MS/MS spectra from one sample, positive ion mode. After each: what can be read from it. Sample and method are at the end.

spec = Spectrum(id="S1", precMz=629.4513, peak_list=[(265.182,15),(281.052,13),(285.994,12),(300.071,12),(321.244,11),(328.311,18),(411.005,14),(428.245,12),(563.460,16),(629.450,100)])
Tentative composition C40H62NaO4+. Another ion of the same compound would help confirm this. Elutes at 679 s.

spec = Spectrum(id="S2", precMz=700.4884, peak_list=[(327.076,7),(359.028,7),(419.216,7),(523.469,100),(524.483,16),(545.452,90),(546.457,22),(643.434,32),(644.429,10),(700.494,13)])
Tentative composition C36H72NNaO8P+. Estimated probability 0.78. Elutes at 699 s.
Peaks: 419.216 C18H37NaO7P+ | 545.452 C33H62NaO4+ | 700.494 precursor

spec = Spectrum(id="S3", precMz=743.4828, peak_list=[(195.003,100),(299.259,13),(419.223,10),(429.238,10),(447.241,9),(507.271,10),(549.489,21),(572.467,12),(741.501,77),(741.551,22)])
Tentative composition C38H73NaO10P+. Elutes at 689 s.
Peaks: 195.003 C3H9NaO6P+ | 299.259 C18H35O3+ | 549.489 C35H65O4+

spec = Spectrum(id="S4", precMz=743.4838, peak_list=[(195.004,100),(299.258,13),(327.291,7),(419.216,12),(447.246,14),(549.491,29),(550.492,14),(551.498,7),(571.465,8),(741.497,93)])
Tentative composition C38H73NaO10P+. Elutes at 724 s.
Peaks: 195.004 C3H9NaO6P+ | 299.258 C18H35O3+ | 327.291 C20H39O3+ | 419.216 C18H37NaO7P+ | 447.246 C20H41NaO7P+

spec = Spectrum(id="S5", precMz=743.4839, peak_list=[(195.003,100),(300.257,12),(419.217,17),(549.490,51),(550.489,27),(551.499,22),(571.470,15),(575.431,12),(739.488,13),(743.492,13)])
Tentative composition C38H73NaO10P+. Elutes at 633 s.
Peaks: 195.003 C3H9NaO6P+ | 551.499 C33H68NaO4+ | 575.431 C35H59O6+

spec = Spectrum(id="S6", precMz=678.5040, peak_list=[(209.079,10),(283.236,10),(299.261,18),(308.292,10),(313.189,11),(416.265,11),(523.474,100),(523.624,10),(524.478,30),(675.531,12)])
Tentative composition C36H73NO8P+. Class: Glycerophospholipids. Estimated probability 0.57. Elutes at 669 s.
Peaks: 299.261 C21H33N+• | 313.189 C16H27NO5+• | 523.474 C33H63O4+

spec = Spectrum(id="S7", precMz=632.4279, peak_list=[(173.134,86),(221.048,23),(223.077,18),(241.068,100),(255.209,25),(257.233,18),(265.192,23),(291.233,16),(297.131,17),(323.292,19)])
Tentative composition C40H58NO5+. This scan alone may not settle the call. Elutes at 610 s.

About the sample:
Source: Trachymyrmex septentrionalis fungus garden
Acquired on: maXis
Extract: dichloromethane/methanol
Material: fungus garden
Method: C18 reversed phase, ESI, maXis Q-TOF
Project: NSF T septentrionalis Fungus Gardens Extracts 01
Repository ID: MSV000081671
